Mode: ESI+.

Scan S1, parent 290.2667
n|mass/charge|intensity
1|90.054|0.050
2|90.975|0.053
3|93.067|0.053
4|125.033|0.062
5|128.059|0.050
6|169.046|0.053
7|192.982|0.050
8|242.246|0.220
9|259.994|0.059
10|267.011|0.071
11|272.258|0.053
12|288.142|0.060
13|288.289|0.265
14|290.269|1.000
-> Best ion formula, uncertain: C16H36NO3+. A better scan would help confirm this. Retention 412 s.

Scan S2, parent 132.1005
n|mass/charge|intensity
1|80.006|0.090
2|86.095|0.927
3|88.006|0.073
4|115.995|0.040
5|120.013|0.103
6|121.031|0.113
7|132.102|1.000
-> Best ion formula, uncertain: C6H14NO2+. Confidence 0.62. Retention 416 s.
Assigned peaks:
132.102 precursor
86.095 C5H12N+ (CH2O2 lost)

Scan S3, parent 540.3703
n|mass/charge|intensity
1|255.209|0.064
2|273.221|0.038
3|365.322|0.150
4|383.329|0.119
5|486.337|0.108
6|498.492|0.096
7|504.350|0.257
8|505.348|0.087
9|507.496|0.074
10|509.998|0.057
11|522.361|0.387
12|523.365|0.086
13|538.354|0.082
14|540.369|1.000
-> Best ion formula, uncertain: C30H54NO5S+. Retention 418 s.

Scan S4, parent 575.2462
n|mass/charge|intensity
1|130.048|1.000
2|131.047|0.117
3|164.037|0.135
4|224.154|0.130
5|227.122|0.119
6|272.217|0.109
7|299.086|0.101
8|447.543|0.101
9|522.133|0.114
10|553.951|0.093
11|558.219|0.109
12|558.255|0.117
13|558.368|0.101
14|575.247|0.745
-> Precursor loses NH3 to 558.219. Low-mass fragments fit 130.048 C5H8NO3+. Retention 420 s.

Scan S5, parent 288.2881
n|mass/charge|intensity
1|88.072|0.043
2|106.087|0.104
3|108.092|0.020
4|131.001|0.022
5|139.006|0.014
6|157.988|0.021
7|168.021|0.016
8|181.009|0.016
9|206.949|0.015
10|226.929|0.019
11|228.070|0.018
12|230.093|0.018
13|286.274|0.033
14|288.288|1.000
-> Best ion formula, uncertain: C17H38NO2+. Retention 422 s.

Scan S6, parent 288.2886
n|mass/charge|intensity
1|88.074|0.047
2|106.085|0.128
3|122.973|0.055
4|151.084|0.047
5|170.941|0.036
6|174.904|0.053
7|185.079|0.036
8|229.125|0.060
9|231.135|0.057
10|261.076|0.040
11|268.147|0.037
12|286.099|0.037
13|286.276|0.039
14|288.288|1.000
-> The ion is C17H38NO2+. Retention 423 s.

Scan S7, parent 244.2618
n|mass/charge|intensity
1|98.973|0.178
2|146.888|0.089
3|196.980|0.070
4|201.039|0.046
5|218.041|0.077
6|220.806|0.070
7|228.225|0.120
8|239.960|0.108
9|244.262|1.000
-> Best ion formula, uncertain: C15H34NO+. A better scan would help confirm this. Retention 424 s.

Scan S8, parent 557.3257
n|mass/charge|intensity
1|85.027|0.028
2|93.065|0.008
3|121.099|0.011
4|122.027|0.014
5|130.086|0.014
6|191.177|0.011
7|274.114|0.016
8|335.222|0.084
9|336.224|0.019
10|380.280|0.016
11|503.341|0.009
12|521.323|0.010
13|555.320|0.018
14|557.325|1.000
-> Low-mass fragments fit 130.086 C6H12NO2+, 85.027 C4H5O2+. Retention 425 s.

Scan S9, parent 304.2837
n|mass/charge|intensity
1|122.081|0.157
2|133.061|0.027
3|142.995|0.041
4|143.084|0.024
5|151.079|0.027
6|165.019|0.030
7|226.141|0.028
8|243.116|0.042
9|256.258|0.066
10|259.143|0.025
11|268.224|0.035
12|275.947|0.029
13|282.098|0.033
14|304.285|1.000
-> Low-mass fragments fit 122.081 C4H12NO3+. Retention 427 s.

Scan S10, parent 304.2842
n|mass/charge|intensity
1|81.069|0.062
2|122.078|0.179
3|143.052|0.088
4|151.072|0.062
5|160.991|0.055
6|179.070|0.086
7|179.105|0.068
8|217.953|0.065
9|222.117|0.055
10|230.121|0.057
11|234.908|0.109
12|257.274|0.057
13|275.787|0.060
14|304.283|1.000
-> Best ion formula, uncertain: C17H38NO3+. A better scan would help confirm this. Retention 428 s.

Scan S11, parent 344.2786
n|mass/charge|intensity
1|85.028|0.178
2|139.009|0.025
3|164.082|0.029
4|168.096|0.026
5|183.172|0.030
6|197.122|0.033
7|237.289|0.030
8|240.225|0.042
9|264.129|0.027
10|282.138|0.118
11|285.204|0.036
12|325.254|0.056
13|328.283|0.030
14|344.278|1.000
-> Best ion formula, uncertain: C19H38NO4+. Retention 432 s.

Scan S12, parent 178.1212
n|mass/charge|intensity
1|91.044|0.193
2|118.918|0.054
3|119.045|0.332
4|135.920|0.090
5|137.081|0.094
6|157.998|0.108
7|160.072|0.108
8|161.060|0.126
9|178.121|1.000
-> The ion is C11H16NO+. A better scan would help confirm this. Retention 432 s.

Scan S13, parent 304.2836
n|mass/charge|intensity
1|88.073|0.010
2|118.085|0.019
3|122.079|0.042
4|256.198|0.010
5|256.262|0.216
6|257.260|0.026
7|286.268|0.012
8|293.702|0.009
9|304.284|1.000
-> Best ion formula, uncertain: C17H38NO3+. A better scan would help confirm this. Confidence 0.80. Retention 433 s.
Assigned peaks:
304.284 precursor
256.262 C16H34NO+ (CH4O2 lost)
122.079 C4H12NO3+
118.085 C5H12NO2+

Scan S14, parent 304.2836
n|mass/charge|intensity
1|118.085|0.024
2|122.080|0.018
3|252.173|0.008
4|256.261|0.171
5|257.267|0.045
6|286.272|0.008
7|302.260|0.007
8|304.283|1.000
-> Best ion formula, uncertain: C17H38NO3+. A better scan would help confirm this. Confidence 0.76. Retention 435 s.
Assigned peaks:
304.283 precursor
286.272 C17H36NO2+ (H2O lost)
256.261 C16H34NO+ (CH4O2 lost)
122.080 C4H12NO3+
118.085 C5H12NO2+

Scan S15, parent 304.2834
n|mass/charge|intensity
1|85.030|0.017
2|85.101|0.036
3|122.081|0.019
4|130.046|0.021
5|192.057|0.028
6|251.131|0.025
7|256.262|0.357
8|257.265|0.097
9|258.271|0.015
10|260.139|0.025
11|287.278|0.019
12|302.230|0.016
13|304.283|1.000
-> Best ion formula, uncertain: C17H38NO3+. A better scan would help confirm this. Confidence 0.76. Retention 436 s.
Assigned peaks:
304.283 precursor
256.262 C16H34NO+ (CH4O2 lost)
122.081 C4H12NO3+
85.101 C6H13+

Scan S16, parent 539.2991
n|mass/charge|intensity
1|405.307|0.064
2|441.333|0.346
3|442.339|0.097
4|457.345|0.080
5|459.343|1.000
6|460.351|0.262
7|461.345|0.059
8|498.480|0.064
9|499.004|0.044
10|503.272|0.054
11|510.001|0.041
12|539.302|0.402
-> Likely formula C27H48O7S ([M+Na]+, ion C27H48NaO7S+). Class: Steroids and steroid derivatives. A better scan would help confirm this. Confidence 0.71. Retention 437 s.
Assigned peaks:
539.302 precursor
459.343 C27H48NaO4+ (SO3 lost)
441.333 C27H46NaO3+ (H2O4S lost)

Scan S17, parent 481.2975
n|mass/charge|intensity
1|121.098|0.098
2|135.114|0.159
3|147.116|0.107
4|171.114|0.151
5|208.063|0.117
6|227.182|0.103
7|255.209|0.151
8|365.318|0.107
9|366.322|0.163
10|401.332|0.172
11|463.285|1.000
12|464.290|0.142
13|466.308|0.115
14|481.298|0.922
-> Precursor loses H2O to 463.285. Low-mass fragments fit 147.116 C11H15+. Retention 438 s.

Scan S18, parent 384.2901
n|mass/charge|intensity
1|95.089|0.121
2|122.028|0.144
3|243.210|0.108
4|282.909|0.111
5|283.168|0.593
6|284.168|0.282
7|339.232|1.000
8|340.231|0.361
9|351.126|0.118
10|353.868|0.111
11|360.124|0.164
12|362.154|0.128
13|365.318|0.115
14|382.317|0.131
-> Precursor loses C2H7N to 339.232. Retention 438 s.

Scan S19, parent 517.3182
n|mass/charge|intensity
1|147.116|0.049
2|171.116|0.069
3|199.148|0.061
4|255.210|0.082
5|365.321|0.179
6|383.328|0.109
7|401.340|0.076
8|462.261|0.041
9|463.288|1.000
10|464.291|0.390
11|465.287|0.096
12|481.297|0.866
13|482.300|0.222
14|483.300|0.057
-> Likely formula C27H48O7S ([M+H]+, ion C27H49O7S+). Class: Steroids and steroid derivatives. Confidence 0.90. Retention 438 s.
Assigned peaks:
481.297 C27H45O5S+ (2 H2O lost)
465.287 C23H45O7S+ (C4H4 lost)
401.340 C24H49O2S+
365.321 C24H45S+
199.148 C15H19+
171.116 C13H15+
147.116 C11H15+

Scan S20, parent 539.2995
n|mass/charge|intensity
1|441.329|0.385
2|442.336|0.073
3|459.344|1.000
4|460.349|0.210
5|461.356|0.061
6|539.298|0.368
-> The ion is C27H48NaO7S+. A better scan would help confirm this. Retention 439 s.

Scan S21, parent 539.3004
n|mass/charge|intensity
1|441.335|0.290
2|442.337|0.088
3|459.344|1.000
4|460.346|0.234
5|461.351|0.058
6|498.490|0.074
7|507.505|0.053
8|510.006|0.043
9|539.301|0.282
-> Likely formula C27H48O7S ([M+Na]+, ion C27H48NaO7S+). Class: Steroids and steroid derivatives. A better scan would help confirm this. Confidence 0.73. Retention 440 s.
Assigned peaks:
539.301 precursor
459.344 C27H48NaO4+ (SO3 lost)

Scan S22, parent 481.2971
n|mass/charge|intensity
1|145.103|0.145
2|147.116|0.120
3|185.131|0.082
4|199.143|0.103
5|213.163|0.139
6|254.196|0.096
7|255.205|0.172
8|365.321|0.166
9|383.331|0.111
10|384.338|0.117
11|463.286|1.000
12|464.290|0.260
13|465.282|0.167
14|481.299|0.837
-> Precursor loses H2O to 463.286. Low-mass fragments fit 147.116 C11H15+. Retention 440 s.

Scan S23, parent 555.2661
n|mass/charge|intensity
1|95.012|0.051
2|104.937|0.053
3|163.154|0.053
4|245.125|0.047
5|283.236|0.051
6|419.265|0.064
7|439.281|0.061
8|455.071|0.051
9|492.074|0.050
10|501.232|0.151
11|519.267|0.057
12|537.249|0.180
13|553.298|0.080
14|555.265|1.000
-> Precursor loses 3 H2O to 501.232. Low-mass fragments fit 163.154 C6H19N4O+, 95.012 C5H3O2+. Retention 441 s.

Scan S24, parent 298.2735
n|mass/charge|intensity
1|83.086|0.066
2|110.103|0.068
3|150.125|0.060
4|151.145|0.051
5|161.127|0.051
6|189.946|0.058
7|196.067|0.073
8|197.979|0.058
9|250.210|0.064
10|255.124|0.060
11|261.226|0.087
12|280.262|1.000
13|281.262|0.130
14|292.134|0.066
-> Likely formula C18H35NO2 ([M+H]+, ion C18H36NO2+). Confidence 0.78. Retention 444 s.
Assigned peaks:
280.262 C18H34NO+ (H2O lost)
Possible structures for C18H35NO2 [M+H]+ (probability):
0.07 3-dehydrosphingosine, CCCCCCCCCCCCCC=CC(=O)C(N)CO
0.04 Cassine, CC(=O)CCCCCCCCCCC1CCC(O)C(C)N1
0.89 not listed

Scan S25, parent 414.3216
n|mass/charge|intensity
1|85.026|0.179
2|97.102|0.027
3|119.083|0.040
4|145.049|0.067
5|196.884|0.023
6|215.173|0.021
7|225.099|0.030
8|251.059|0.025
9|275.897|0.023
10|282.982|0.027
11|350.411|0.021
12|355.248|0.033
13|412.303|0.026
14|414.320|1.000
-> Best ion formula, uncertain: C23H44NO5+. A better scan would help confirm this. Retention 445 s.

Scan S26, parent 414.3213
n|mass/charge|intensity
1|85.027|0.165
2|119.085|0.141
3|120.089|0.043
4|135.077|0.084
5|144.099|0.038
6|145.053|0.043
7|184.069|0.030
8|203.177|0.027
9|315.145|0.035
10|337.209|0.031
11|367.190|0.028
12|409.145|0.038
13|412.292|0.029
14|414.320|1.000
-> Best ion formula, uncertain: C23H44NO5+. A better scan would help confirm this. Retention 447 s.

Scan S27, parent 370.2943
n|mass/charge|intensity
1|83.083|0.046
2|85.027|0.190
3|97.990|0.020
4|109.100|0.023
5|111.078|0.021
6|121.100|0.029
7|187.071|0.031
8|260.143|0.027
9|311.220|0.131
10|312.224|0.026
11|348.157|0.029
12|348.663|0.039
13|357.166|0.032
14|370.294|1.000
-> Best ion formula, uncertain: C21H40NO4+. Confidence 0.88. Retention 449 s.
Assigned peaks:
311.220 C18H31O4+ (C3H9N lost)
121.100 C9H13+
111.078 C7H11O+
109.100 C8H13+
85.027 C4H5O2+

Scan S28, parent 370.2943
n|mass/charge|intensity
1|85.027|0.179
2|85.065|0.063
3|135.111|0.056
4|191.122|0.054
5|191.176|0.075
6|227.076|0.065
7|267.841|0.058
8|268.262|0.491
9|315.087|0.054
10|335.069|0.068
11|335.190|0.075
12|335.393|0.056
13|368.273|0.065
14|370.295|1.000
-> Best ion formula, uncertain: C21H40NO4+. Retention 450 s.

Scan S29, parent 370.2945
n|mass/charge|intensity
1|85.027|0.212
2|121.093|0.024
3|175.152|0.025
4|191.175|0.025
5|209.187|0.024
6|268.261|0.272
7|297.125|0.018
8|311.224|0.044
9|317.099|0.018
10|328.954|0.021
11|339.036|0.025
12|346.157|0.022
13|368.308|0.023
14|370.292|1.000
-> Best ion formula, uncertain: C21H40NO4+. Confidence 0.90. Retention 453 s.
Assigned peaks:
370.292 precursor
268.261 C17H34NO+
209.187 C14H25O+
85.027 C4H5O2+

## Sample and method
Organism: Mus musculus
Mass spectrometer: Bruker impact HD (Q-TOF)
Preparation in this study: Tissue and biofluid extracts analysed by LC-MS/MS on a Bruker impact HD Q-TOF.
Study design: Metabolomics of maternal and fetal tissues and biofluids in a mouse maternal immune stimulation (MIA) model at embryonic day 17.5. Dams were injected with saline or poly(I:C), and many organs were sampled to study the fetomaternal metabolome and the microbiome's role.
Time: embryonic day 17.5
Title: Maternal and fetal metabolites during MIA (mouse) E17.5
